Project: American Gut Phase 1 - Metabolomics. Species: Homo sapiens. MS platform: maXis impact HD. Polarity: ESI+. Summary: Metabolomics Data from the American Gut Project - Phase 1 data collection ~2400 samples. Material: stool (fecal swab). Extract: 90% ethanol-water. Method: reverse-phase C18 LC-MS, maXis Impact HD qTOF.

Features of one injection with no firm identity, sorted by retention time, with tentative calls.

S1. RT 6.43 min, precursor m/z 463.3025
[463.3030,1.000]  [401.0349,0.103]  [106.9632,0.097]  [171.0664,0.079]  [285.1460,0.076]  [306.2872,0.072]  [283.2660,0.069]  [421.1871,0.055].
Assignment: Best ion formula, uncertain: C27H43O6+. A better scan would help confirm this.

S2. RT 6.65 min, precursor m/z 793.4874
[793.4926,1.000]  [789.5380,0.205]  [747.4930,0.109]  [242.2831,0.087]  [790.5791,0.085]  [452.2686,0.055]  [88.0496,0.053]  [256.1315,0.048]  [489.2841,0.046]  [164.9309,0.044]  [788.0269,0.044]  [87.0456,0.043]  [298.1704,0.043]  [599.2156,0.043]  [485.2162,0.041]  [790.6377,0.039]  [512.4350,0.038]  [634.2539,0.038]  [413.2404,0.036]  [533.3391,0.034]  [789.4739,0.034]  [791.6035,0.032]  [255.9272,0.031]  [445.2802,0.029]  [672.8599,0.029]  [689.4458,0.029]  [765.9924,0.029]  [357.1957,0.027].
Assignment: Best ion formula, uncertain: C38H74NaO15+. This ion alone may not settle the call.

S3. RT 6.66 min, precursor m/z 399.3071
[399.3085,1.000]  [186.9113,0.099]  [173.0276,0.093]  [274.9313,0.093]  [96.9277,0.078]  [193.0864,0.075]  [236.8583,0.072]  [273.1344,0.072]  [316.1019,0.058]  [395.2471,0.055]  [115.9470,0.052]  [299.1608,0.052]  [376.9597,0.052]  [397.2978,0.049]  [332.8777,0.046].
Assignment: Best ion formula, uncertain: C21H44NaO5+. This ion alone may not settle the call.

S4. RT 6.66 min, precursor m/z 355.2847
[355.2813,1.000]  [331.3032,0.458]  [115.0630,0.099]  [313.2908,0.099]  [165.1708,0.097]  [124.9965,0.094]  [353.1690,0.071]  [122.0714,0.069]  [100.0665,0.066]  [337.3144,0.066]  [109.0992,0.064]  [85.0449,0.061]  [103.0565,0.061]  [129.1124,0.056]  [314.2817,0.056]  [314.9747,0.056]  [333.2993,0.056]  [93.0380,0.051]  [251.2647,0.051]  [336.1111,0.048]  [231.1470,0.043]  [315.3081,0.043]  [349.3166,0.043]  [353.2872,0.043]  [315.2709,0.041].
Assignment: Best ion formula, uncertain: C21H39O4+. A better scan would help confirm this.

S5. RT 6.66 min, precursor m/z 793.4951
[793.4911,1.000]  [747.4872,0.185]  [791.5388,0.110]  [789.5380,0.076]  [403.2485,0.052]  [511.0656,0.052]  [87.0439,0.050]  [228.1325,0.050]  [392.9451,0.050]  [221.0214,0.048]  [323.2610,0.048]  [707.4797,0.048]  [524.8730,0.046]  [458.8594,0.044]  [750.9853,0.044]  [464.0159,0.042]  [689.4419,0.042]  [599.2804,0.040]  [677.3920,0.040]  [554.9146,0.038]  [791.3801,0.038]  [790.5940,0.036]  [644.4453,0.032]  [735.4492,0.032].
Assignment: Best ion formula, uncertain: C38H74NaO15+. This ion alone may not settle the call.

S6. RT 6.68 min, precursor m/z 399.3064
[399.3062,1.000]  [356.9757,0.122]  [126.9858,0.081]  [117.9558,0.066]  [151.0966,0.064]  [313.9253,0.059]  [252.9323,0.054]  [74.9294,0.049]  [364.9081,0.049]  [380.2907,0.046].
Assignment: Best ion formula, uncertain: C21H44NaO5+. This ion alone may not settle the call.

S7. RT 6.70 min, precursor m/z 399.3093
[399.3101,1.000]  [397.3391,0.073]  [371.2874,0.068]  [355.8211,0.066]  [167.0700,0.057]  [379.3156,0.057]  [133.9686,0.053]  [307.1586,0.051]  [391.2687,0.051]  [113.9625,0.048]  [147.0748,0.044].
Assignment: Best ion formula, uncertain: C21H44NaO5+. This ion alone may not settle the call.

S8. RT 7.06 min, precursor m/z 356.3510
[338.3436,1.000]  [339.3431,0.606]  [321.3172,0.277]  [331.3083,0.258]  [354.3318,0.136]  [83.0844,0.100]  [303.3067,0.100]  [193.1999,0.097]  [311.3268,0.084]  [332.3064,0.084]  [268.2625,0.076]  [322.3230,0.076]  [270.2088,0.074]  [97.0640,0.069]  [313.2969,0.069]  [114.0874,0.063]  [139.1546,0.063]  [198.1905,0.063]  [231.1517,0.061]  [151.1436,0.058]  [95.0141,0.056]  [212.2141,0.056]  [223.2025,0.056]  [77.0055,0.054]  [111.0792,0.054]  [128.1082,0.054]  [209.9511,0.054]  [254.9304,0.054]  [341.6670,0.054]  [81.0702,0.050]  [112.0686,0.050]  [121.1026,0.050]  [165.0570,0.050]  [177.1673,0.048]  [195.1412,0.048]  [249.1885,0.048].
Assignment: Best ion formula, uncertain: C22H46NO2+.

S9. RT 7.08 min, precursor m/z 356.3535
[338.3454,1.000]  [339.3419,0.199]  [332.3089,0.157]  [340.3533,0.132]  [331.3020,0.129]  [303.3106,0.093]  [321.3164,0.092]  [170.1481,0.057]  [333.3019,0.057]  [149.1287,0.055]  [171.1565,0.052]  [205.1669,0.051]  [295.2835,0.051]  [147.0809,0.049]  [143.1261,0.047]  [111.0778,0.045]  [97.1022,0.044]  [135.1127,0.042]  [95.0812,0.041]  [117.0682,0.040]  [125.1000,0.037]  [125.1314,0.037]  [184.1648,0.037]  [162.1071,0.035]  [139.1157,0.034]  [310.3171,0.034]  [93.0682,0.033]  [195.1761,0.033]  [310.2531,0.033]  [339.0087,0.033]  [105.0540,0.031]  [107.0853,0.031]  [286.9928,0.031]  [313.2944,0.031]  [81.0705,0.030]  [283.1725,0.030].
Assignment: Best ion formula, uncertain: C22H46NO2+.

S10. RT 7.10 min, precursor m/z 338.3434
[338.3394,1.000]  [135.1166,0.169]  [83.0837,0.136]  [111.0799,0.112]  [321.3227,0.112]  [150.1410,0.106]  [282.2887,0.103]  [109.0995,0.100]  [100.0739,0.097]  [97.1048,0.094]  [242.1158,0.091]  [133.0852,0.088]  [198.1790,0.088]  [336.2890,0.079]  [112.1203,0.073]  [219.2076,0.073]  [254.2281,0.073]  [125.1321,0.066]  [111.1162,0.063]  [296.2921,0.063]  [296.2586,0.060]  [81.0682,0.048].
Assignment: Ion formula C22H44NO+; adduct and structure open. A better scan would help confirm this.

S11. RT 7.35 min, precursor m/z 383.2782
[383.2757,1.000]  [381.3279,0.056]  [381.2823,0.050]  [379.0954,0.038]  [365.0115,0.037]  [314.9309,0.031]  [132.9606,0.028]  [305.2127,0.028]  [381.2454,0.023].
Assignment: Best ion formula, uncertain: C22H39O5+. A better scan would help confirm this.

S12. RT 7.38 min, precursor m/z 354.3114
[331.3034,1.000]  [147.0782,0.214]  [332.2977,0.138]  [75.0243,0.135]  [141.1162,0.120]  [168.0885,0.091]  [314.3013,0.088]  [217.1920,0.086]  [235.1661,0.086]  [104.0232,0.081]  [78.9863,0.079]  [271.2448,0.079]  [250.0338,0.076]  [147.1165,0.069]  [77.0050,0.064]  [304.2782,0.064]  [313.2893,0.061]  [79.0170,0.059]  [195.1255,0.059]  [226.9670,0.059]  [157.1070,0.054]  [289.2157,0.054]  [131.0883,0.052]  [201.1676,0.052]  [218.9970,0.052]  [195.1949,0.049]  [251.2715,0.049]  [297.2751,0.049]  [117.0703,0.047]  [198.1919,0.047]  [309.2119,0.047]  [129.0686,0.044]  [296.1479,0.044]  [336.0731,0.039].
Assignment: By mass alone: 147.1165 C11H15+, 79.0170 C5H3O+.

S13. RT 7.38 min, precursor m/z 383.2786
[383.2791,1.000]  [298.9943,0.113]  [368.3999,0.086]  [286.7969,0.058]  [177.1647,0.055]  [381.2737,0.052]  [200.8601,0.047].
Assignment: Best ion formula, uncertain: C22H39O5+. A better scan would help confirm this.

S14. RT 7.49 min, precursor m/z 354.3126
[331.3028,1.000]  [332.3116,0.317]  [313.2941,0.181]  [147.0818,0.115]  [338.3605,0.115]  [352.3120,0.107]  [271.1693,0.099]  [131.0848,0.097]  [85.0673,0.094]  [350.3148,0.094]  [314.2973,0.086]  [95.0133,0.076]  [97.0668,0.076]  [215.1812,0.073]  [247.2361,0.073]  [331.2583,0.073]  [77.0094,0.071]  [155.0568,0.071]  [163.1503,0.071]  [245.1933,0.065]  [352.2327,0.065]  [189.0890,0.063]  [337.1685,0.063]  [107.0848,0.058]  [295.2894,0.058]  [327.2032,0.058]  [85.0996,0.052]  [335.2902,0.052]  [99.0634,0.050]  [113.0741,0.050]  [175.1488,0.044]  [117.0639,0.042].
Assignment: By mass alone: 131.0848 C10H11+, 107.0848 C8H11+, 95.0133 C5H3O2+.

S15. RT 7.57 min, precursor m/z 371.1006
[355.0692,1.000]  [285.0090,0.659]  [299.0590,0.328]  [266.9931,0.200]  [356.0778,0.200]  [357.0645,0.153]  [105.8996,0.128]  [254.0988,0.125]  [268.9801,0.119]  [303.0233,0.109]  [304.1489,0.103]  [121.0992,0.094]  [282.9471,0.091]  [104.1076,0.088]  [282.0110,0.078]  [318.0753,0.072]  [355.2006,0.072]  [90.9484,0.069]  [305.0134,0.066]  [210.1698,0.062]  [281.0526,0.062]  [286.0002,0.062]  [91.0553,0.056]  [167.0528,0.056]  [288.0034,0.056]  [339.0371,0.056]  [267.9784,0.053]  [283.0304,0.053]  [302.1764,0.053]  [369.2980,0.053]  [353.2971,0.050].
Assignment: Likely siloxane background ion.

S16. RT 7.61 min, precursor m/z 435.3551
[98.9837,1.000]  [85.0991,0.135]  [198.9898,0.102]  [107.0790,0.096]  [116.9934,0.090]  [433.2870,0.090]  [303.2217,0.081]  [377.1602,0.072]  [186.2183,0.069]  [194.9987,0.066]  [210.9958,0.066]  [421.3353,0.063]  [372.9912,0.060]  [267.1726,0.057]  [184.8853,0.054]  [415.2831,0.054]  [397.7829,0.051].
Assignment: Tentatively 2-amino-6-(octadecanoylamino)hexanoic acid, CCCCCCCCCCCCCCCCCC(=O)NCCCCC(N)C(=O)O or a related isomer (C24H48N2O3, [M+Na]+). A better scan would help confirm this.
Candidates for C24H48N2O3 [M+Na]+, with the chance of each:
  2-amino-6-(octadecanoylamino)hexanoic acid, CCCCCCCCCCCCCCCCCC(=O)NCCCCC(N)C(=O)O, p=60%
  not listed, p=40%
